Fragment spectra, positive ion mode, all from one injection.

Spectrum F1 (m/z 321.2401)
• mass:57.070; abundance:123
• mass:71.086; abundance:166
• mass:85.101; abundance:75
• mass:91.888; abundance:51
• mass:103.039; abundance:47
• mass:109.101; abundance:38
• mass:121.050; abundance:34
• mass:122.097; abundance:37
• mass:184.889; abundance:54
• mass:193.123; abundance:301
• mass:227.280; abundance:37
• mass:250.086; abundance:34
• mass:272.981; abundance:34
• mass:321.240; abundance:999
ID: The ion is C18H34NaO3+. This ion alone may not settle the call. Eluted at 365 s.

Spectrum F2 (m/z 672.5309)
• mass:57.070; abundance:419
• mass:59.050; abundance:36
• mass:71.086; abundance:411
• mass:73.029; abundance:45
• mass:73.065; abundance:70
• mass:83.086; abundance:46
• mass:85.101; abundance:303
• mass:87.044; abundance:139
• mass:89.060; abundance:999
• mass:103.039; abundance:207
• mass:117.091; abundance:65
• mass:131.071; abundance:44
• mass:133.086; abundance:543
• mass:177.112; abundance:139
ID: Low-mass fragments fit 133.086 C6H13O3+, 103.039 C4H7O3+, 89.060 C4H9O2+, 87.044 C4H7O2+, 85.101 C6H13+, 73.065 C4H9O+, 71.086 C5H11+, 57.070 C4H9+. Commonly read as 133.086 (polyethylene glycol unit), 89.060 (polyethylene glycol unit), though other structures fit. Eluted at 366 s.

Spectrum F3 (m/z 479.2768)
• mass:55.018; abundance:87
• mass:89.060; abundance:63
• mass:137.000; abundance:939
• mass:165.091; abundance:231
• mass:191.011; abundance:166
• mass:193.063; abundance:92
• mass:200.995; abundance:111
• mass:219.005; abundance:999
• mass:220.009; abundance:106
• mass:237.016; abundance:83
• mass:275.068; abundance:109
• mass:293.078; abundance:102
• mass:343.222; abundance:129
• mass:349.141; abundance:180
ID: Ion formula probably C26H35N6O3+. The call may need more than this one scan. Much of the strong signal is not assigned to this ion. Eluted at 367 s.

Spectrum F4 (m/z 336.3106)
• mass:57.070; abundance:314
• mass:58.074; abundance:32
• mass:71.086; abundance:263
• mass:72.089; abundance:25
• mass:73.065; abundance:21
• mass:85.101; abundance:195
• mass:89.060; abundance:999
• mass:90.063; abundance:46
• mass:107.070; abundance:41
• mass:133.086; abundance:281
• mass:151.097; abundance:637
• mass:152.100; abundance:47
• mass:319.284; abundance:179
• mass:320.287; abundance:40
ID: Precursor loses NH3 to 319.284. Likely Triethylene Glycol Monododecyl Ether, CCCCCCCCCCCCOCCOCCOCCO or a close isomer (C18H38O4, [M+NH4]+). Likely class: Organooxygen compounds. Estimated probability 0.79. Eluted at 367 s.
Chance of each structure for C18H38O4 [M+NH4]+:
- Triethylene Glycol Monododecyl Ether, CCCCCCCCCCCCOCCOCCOCCO (0.79)
- 2-[2-[2-(10-methylundecoxy)ethoxy]ethoxy]ethanol, CC(C)CCCCCCCCCOCCOCCOCCO (0.03)
- other (0.18)

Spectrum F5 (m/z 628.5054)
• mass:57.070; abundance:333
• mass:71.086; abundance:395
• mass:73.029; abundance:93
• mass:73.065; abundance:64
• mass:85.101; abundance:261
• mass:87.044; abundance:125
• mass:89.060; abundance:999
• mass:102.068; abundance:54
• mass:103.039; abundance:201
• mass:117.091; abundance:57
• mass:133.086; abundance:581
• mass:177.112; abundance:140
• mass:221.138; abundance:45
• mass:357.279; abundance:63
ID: Low-mass fragments fit 133.086 C6H13O3+, 103.039 C4H7O3+, 89.060 C4H9O2+, 87.044 C4H7O2+, 85.101 C6H13+, 73.029 C3H5O2+, 71.086 C5H11+, 57.070 C4H9+. Commonly read as 133.086 (polyethylene glycol unit), 89.060 (polyethylene glycol unit), though other structures fit. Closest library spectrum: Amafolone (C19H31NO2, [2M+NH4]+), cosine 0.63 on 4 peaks; too weak to name it. Eluted at 367 s.

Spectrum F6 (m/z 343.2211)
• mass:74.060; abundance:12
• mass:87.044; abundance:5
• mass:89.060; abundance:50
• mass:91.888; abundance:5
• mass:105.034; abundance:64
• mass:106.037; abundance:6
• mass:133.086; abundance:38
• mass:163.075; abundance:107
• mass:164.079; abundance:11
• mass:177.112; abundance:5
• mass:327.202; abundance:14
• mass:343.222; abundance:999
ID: Low-mass fragments fit 133.086 C6H13O3+, 89.060 C4H9O2+, 87.044 C4H7O2+, 74.060 C3H8NO+. Commonly read as 133.086 (polyethylene glycol unit), 89.060 (polyethylene glycol unit), though other structures fit. Eluted at 368 s.

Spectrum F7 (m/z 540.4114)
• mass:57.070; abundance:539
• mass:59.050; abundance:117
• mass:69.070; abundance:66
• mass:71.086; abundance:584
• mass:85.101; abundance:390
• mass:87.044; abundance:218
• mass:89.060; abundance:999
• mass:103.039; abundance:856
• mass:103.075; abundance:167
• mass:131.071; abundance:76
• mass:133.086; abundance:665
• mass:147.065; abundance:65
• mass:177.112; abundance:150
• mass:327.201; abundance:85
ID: Tentatively CCCCCCCCCCCCCOCCOCCOCCOCCOCCOCCOCC(=O)O or a related isomer (C27H54O9, [M+NH4]+). Likely class: Carboxylic acids and derivatives. Estimated probability 0.68. Eluted at 369 s.
Chance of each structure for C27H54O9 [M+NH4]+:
- CCCCCCCCCCCCCOCCOCCOCCOCCOCCOCCOCC(=O)O (0.68)
- other (0.32)

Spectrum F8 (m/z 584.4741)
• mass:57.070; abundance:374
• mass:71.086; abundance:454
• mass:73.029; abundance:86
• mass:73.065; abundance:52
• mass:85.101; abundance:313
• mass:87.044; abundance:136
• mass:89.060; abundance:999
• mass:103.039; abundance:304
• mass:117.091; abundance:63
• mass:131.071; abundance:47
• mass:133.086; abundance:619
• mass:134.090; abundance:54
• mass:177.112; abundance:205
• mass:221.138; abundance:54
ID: Tentatively CCCCCCCCCCCCCCOCCOCCOCCOCCOCCOCCOCCOCCO or a related isomer (C30H62O9, [M+NH4]+). Likely class: Organooxygen compounds. Estimated probability 0.51. Eluted at 369 s.
Chance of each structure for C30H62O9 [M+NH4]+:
- CCCCCCCCCCCCCCOCCOCCOCCOCCOCCOCCOCCOCCO (0.51)
- other (0.49)

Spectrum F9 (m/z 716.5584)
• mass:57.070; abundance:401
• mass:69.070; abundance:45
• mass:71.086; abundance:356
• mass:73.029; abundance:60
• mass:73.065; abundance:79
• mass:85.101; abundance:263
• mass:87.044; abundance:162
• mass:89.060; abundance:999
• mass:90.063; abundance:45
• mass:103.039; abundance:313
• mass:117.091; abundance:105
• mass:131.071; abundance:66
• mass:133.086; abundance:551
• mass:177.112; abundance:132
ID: Low-mass fragments fit 133.086 C6H13O3+, 117.091 C6H13O2+, 103.039 C4H7O3+, 89.060 C4H9O2+, 87.044 C4H7O2+, 85.101 C6H13+, 71.086 C5H11+, 57.070 C4H9+. Commonly read as 133.086 (polyethylene glycol unit), 89.060 (polyethylene glycol unit), though other structures fit. Eluted at 369 s.

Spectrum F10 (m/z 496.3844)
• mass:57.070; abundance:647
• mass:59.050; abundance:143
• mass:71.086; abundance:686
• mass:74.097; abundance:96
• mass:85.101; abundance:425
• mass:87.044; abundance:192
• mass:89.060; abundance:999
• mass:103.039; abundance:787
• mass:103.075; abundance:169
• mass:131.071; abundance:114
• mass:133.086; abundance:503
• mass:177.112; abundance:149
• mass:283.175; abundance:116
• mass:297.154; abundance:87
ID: Tentatively CCCCCCCCCCCCCOCCOCCOCCOCCOCCOCC(=O)O or a related isomer (C25H50O8, [M+NH4]+). Likely class: Carboxylic acids and derivatives. Estimated probability 0.60. Eluted at 370 s.
Chance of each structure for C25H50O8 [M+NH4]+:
- CCCCCCCCCCCCCOCCOCCOCCOCCOCCOCC(=O)O (0.60)
- other (0.40)

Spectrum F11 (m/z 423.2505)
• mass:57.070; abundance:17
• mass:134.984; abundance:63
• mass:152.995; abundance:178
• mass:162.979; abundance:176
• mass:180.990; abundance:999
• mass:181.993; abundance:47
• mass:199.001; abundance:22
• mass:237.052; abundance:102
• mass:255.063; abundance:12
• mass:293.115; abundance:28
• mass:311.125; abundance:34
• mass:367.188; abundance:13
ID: Tentatively dibutyl 2-dibutoxyphosphorylbutanedioate, CCCCOC(=O)CC(C(=O)OCCCC)P(=O)(OCCCC)OCCCC (C20H39O7P, [M+H]+). Likely class: Organic phosphonic acids and derivatives. Estimated probability 0.64. Eluted at 371 s.
Chance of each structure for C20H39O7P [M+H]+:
- dibutyl 2-dibutoxyphosphorylbutanedioate, CCCCOC(=O)CC(C(=O)OCCCC)P(=O)(OCCCC)OCCCC (0.64)
- other (0.36)

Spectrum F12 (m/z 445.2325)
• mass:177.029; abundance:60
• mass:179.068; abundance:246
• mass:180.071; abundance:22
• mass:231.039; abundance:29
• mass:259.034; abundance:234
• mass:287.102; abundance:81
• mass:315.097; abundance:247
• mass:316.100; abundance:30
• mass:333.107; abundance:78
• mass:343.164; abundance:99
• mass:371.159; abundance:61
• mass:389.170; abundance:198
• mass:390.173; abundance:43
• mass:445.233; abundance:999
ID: Precursor loses C4H8 to 389.170. Tentatively dibutyl 2-dibutoxyphosphorylbutanedioate, CCCCOC(=O)CC(C(=O)OCCCC)P(=O)(OCCCC)OCCCC (C20H39O7P, [M+Na]+). Likely class: Organic phosphonic acids and derivatives. Estimated probability 0.54. Eluted at 371 s.
Chance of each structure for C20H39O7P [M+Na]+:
- dibutyl 2-dibutoxyphosphorylbutanedioate, CCCCOC(=O)CC(C(=O)OCCCC)P(=O)(OCCCC)OCCCC (0.54)
- CC(C)COC(=O)CC(C(=O)OCC(C)C)P(=O)(OCC(C)C)OCC(C)C (in silico) (0.06)
- other (0.40)

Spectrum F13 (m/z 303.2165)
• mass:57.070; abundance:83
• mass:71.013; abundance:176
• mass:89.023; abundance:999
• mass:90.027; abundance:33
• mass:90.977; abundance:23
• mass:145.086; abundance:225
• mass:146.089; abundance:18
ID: Tentatively dibutyl 2-butoxybutanedioate, CCCCOC(=O)CC(OCCCC)C(=O)OCCCC (C16H30O5, [M+H]+). Estimated probability 0.60. Eluted at 371 s.
Chance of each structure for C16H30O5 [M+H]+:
- dibutyl 2-butoxybutanedioate, CCCCOC(=O)CC(OCCCC)C(=O)OCCCC (0.60)
- bis(2-methylpropyl) 2-(2-methylpropoxy)butanedioate, CC(C)COC(=O)CC(OCC(C)C)C(=O)OCC(C)C (0.09)
- other (0.31)

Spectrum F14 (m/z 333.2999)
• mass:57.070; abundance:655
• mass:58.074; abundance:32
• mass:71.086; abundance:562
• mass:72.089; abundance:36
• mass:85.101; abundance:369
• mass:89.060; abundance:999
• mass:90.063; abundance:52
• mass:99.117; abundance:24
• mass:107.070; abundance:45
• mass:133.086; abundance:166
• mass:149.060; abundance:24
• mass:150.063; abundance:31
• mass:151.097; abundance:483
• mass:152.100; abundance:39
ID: Tentatively 2-[2-(2-tridecoxyethoxy)ethoxy]ethanol, CCCCCCCCCCCCCOCCOCCOCCO or a related isomer (C19H40O4, [M+H]+). Likely class: Organooxygen compounds. Estimated probability 0.65. Eluted at 372 s.
Chance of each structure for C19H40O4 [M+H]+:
- 2-[2-(2-tridecoxyethoxy)ethoxy]ethanol, CCCCCCCCCCCCCOCCOCCOCCO (0.65)
- 2-[2-[2-(11-methyldodecoxy)ethoxy]ethoxy]ethanol, CC(C)CCCCCCCCCCOCCOCCOCCO (0.04)
- other (0.31)

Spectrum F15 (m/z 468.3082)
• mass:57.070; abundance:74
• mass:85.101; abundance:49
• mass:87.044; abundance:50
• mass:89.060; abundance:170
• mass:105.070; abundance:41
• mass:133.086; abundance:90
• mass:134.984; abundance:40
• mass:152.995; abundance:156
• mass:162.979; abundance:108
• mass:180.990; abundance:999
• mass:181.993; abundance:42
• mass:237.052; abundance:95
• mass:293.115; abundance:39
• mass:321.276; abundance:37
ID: Ion C22H47NO7P+, likely [M+NH4]+ of C22H43O7P; structure open. Estimated probability 0.72. Eluted at 372 s.

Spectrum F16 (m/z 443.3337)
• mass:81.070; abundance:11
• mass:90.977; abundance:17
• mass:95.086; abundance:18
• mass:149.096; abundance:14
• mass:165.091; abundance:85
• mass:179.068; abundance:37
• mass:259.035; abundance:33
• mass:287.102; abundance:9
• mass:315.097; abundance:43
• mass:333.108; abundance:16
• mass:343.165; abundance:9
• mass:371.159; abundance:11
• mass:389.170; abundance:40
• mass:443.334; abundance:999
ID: The ion is C23H48NaO6+. This ion alone may not settle the call. Eluted at 373 s.

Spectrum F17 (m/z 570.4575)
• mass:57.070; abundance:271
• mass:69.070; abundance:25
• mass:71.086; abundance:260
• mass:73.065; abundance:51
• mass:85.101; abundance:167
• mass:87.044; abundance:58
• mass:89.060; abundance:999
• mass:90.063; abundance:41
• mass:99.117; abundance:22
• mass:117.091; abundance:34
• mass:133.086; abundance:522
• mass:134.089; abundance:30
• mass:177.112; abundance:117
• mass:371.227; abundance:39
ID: Tentatively CCCCCCCCCCCCCOCCOCCOCCOCCOCCOCCOCCOCCO or a related isomer (C29H60O9, [M+NH4]+). Likely class: Organooxygen compounds. Estimated probability 0.52. Eluted at 373 s.
Chance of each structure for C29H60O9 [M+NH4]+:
- CCCCCCCCCCCCCOCCOCCOCCOCCOCCOCCOCCOCCO (0.41)
- CC(C)CCCCCCCCCCOCCOCCOCCOCCOCCOCCOCCOCCO (0.10)
- other (0.49)

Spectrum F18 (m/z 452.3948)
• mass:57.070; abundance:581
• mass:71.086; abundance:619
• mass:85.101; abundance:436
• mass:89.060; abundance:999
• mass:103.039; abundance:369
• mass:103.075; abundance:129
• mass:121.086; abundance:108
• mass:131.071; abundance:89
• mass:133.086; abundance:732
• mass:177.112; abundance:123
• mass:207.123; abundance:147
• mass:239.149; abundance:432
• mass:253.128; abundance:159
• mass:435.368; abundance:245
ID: Precursor loses NH3 to 435.368. Tentatively CCCCCCCCCCCCCCOCCOCCOCCOCCOCCO or a related isomer (C24H50O6, [M+NH4]+). Likely class: Organooxygen compounds. Estimated probability 0.57. Eluted at 374 s.
Chance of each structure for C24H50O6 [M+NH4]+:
- CCCCCCCCCCCCCCOCCOCCOCCOCCOCCO (0.57)
- other (0.43)

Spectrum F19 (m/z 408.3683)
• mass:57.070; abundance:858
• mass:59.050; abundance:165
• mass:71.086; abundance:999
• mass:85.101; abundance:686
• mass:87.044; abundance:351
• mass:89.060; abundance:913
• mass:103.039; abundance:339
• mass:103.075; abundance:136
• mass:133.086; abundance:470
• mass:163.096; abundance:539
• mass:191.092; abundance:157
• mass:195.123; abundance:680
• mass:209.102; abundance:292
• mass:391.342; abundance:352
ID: Precursor loses NH3 to 391.342. Tentatively 2-[2-[2-(2-tetradecoxyethoxy)ethoxy]ethoxy]ethanol, CCCCCCCCCCCCCCOCCOCCOCCOCCO or a related isomer (C22H46O5, [M+NH4]+). Likely class: Organooxygen compounds. Estimated probability 0.52. Eluted at 375 s.
Chance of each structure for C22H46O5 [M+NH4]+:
- 2-[2-[2-(2-tetradecoxyethoxy)ethoxy]ethoxy]ethanol, CCCCCCCCCCCCCCOCCOCCOCCOCCO (0.20)
- other (0.80)

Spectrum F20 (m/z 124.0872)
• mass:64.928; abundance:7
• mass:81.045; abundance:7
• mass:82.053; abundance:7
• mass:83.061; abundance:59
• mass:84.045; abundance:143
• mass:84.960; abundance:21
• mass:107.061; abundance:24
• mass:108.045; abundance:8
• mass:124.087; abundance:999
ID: Precursor loses NH3 to 107.061. Ion formula probably C6H10N3+. Eluted at 375 s.

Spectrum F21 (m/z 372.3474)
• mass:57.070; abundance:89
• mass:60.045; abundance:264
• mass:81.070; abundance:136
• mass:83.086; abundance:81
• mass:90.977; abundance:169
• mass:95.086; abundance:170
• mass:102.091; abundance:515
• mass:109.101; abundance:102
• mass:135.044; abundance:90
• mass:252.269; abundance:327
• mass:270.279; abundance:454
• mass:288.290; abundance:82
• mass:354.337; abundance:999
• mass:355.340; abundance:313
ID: Precursor loses H2O to 354.337. Probably Cer 22:0;O2, C22H45NO3, as [M+H]+. Estimated probability 0.72. Eluted at 375 s.

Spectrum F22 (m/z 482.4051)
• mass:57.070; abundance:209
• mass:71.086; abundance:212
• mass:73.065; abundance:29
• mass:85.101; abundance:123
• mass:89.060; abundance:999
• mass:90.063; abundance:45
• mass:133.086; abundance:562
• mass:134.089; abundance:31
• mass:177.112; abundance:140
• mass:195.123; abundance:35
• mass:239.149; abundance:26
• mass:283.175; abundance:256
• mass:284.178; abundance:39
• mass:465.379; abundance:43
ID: Ion C25H56NO7+, likely [M+NH4]+ of C25H52O7; structure open. Likely class: Organooxygen compounds. Estimated probability 0.89. Eluted at 377 s.
Chance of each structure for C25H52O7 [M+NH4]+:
- CCCCCCCCCCCCCOCCOCCOCCOCCOCCOCCO (0.28)
- CCCCCCCCCCCC(C)OCCOCCOCCOCCOCCOCCO (in silico) (0.06)
- other (0.66)

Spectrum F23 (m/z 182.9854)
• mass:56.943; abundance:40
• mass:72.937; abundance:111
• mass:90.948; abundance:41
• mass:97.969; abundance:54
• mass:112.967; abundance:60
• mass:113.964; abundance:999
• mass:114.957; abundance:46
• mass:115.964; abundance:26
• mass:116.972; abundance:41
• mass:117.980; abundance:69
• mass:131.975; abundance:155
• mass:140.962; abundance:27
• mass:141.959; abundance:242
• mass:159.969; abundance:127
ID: Reads as inorganic or metal-containing ion. Estimated probability 0.80. Eluted at 377 s.

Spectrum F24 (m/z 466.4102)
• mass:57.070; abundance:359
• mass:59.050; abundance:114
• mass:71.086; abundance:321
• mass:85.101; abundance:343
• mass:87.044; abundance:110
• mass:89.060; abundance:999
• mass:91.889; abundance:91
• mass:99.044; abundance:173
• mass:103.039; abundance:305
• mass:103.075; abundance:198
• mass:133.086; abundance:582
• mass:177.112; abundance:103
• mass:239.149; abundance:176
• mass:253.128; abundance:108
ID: Tentatively CCCCCCCCCCCCCCCOCCOCCOCCOCCOCCO or a related isomer (C25H52O6, [M+NH4]+). Likely class: Organooxygen compounds. Estimated probability 0.52. Eluted at 377 s.
Chance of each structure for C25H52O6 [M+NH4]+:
- CCCCCCCCCCCCCCCOCCOCCOCCOCCOCCO (0.52)
- other (0.48)

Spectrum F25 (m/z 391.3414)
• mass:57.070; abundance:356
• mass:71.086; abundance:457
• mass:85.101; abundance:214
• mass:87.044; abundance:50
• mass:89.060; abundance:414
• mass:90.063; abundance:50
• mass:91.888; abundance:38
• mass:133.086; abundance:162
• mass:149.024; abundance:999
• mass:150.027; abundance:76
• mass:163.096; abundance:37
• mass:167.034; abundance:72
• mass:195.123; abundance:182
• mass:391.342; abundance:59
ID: Ion C22H47O5+, likely [M+H]+ of C22H46O5; structure open. Likely class: Organooxygen compounds. Estimated probability 0.96. Eluted at 378 s.
Chance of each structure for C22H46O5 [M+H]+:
- 2-[2-[2-(2-tetradecoxyethoxy)ethoxy]ethoxy]ethanol, CCCCCCCCCCCCCCOCCOCCOCCOCCO (0.46)
- other (0.54)

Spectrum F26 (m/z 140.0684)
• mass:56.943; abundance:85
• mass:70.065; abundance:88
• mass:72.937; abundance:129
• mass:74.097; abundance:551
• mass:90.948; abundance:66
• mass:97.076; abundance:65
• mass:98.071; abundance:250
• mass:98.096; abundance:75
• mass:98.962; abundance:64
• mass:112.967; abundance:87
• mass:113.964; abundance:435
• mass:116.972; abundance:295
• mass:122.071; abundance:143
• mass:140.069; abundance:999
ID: Low-mass fragments fit 98.071 C4H8N3+, 70.065 C4H8N+. Commonly read as 70.065 (proline immonium), though other structures fit. Eluted at 379 s.

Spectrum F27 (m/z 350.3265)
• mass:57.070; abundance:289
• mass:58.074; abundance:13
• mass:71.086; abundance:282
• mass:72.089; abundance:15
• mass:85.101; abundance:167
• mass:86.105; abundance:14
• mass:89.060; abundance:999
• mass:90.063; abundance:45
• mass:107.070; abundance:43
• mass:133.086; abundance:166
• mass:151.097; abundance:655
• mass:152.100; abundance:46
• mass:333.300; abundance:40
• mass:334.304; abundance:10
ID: Tentatively 2-[2-(2-tridecoxyethoxy)ethoxy]ethanol, CCCCCCCCCCCCCOCCOCCOCCO or a related isomer (C19H40O4, [M+NH4]+). Likely class: Organooxygen compounds. Estimated probability 0.59. Eluted at 380 s.
Chance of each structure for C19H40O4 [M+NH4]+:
- 2-[2-(2-tridecoxyethoxy)ethoxy]ethanol, CCCCCCCCCCCCCOCCOCCOCCO (0.59)
- 2-[2-[2-(11-methyldodecoxy)ethoxy]ethoxy]ethanol, CC(C)CCCCCCCCCCOCCOCCOCCO (0.07)
- other (0.34)

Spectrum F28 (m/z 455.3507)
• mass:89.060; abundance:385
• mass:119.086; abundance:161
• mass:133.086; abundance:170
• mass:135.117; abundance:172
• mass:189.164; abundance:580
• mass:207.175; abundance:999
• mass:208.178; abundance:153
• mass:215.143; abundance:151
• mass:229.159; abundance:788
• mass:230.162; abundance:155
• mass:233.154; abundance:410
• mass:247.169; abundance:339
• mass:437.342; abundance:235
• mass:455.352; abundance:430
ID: Ion formula probably C30H47O3+. A better scan would help confirm this. Estimated probability 0.81. Eluted at 380 s.

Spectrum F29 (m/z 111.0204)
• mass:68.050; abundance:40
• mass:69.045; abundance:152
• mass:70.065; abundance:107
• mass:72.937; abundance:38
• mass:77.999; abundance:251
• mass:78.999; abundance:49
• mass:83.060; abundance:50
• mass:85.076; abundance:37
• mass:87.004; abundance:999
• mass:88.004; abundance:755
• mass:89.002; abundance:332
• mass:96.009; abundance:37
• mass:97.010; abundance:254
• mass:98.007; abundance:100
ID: No annotation. Eluted at 381 s.

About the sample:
Organism: Homo sapiens
Instrument: Q Exactive
Study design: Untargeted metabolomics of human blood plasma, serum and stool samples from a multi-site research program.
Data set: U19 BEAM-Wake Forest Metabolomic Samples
